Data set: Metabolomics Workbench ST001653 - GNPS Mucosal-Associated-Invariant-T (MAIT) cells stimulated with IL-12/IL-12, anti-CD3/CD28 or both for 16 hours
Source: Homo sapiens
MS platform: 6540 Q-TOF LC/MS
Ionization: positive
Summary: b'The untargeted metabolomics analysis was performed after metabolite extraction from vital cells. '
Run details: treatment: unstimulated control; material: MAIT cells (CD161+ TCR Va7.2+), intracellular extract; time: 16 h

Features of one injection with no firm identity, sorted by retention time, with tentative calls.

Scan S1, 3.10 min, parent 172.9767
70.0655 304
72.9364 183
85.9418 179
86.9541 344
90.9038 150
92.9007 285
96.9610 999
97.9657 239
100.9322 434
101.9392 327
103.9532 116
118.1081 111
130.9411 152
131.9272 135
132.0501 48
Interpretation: Reads as inorganic or metal-containing ion.

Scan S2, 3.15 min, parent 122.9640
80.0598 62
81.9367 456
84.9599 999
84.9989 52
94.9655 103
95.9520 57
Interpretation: Reads as inorganic or metal-containing ion.

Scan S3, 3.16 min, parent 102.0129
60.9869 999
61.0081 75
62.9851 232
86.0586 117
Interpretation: Reads as inorganic or metal-containing ion. A better scan would help confirm this.
